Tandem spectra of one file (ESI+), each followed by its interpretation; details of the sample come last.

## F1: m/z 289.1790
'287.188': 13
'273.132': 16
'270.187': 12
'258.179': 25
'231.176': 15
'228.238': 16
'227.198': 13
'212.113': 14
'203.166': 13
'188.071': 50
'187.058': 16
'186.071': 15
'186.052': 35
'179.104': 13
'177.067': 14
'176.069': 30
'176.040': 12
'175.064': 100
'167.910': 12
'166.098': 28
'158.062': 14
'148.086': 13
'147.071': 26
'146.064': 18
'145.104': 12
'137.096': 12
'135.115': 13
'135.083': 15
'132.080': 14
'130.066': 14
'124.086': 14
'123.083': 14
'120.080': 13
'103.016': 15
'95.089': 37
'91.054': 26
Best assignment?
Small ions: 91.054 C7H7+. Elutes at 733 s.

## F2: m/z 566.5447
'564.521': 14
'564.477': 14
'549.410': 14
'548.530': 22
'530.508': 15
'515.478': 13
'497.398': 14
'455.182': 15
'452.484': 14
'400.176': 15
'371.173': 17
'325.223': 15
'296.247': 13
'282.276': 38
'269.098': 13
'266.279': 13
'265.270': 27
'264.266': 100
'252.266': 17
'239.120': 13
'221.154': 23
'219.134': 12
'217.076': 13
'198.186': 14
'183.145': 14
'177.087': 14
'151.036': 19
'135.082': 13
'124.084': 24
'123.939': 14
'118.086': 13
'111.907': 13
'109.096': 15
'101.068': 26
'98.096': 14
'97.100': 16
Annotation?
Small ions: 118.086 C5H12NO2+, 98.096 C6H12N+. Elutes at 747 s.

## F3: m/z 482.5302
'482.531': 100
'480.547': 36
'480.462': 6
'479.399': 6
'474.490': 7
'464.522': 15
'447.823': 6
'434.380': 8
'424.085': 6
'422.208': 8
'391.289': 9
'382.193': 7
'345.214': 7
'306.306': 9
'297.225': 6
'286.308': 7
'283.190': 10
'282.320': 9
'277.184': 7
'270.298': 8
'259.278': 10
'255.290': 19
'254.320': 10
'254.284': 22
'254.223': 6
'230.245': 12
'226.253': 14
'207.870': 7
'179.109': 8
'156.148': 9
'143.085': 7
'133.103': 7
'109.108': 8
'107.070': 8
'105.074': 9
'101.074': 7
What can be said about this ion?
The ion is C32H68NO+. This scan alone may not settle the call. Elutes at 759 s.

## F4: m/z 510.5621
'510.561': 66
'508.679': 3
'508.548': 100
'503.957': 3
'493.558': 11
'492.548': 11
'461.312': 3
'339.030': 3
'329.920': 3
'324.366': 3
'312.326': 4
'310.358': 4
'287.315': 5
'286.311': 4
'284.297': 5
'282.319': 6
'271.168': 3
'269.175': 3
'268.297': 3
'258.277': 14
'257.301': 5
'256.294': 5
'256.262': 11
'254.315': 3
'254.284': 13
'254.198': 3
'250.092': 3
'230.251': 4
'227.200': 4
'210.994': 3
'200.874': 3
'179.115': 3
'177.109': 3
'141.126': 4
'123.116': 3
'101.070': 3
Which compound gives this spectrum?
Best ion formula, uncertain: C34H72NO+. Elutes at 776 s.

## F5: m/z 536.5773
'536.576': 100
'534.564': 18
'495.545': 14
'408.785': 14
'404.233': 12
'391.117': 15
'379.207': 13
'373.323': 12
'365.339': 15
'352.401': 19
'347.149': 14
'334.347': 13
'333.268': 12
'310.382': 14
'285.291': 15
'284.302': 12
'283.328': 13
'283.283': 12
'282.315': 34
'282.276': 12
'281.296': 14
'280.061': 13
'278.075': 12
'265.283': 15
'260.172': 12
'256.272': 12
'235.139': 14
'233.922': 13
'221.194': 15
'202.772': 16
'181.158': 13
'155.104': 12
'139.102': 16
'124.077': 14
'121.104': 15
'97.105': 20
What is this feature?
Best ion formula, uncertain: C36H74NO+. Much of the strong signal is not assigned to this ion. Elutes at 776 s.

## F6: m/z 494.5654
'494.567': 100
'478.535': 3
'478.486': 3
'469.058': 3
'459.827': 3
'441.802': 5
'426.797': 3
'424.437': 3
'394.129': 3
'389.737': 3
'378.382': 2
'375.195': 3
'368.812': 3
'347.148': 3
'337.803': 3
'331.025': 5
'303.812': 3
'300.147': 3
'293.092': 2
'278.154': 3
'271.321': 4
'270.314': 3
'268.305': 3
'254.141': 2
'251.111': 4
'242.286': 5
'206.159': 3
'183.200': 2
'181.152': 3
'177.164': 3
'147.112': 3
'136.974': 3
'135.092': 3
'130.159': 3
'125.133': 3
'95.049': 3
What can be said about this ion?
Best ion formula, uncertain: C34H72N+. Elutes at 787 s.

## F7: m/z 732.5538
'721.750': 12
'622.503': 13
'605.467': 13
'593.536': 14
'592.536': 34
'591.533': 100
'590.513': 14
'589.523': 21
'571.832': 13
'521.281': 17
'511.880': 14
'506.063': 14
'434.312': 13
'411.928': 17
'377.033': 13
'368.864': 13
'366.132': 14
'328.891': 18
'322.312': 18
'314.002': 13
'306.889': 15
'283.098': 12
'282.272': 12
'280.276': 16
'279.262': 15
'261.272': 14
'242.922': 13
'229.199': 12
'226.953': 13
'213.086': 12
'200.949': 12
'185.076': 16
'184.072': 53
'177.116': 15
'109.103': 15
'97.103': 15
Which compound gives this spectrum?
The ion is C40H79NO8P+. Elutes at 794 s.

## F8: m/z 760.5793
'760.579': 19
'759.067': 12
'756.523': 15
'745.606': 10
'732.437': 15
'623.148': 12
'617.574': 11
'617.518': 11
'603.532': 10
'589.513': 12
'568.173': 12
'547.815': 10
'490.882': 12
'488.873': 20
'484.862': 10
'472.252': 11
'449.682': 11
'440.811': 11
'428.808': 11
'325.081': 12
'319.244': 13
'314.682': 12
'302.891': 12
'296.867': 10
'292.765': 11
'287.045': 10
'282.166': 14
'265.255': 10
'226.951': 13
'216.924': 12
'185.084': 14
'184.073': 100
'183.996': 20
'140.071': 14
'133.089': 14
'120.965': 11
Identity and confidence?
Best ion formula, uncertain: C42H83NO8P+. This scan alone may not settle the call. Elutes at 794 s.

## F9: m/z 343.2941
'341.361': 9
'341.270': 9
'340.393': 8
'328.283': 9
'323.943': 8
'298.088': 10
'296.295': 15
'283.262': 9 C18H35O2+ (loss of CH4N2O)
'283.156': 9
'262.215': 7 C17H28NO+ (loss of C2H11NO2)
'251.199': 10 C16H27O2+ (loss of C3H12N2O)
'241.237': 26
'241.086': 9
'240.232': 100 C15H30NO+
'240.174': 11
'239.998': 9
'224.029': 10
'222.005': 7
'219.188': 9
'219.112': 9
'211.118': 8
'203.128': 9
'193.196': 9 C14H25+
'185.101': 10
'184.074': 11
'181.131': 8
'174.006': 11
'166.999': 9
'164.976': 13
'140.069': 13
'139.116': 8
'135.078': 9
'118.969': 11
'106.085': 11 C4H12NO2+
'95.086': 13 C7H11+
'64.935': 10
What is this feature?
Best ion formula, uncertain: C19H39N2O3+. Elutes at 795 s.

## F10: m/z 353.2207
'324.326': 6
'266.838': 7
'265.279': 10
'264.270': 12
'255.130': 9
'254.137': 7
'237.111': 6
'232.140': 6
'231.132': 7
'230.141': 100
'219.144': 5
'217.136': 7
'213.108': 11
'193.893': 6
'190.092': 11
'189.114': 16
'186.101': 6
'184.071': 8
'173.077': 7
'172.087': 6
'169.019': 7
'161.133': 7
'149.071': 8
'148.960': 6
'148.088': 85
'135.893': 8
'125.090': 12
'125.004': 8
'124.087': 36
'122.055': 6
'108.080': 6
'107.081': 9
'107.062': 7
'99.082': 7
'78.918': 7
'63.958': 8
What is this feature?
Small ions: 161.133 C12H17+, 108.080 C7H10N+. Elutes at 799 s.

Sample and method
Source: Pseudomonas aeruginosa
Instrument: maXis
Study design: Pseudomonas aeruginosa strains were grown as cultures with or without bicarbonate, and the agar medium was sampled at positions through its depth and width (3D sectioning) for metabolomics. The design compares several strains (PAO1, PA14, and two cystic fibrosis isolates) with and without bicarbonate, along with medium controls.
Sample metadata: treatment: no bicarbonate (control); strain: PAO1
Study: Bicarbonate and Pseudomonas 3D
Accession: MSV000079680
